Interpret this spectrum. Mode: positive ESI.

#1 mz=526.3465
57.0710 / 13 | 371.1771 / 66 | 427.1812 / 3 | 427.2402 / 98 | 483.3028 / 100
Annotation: Fragments with one fitting formula: 57.0710 C4H9+. Formula candidates: C34H44N3O2+ (score 0.14, explains 84%). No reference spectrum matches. RT = 81.7 min

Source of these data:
Source: Streptomyces coelicolor
Instrument: Diones UltiMate 3000
Study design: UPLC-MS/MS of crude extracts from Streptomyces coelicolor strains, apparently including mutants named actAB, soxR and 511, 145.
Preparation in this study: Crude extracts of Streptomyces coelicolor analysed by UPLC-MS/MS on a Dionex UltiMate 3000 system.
Project: Streptomyces data August 2019
MassIVE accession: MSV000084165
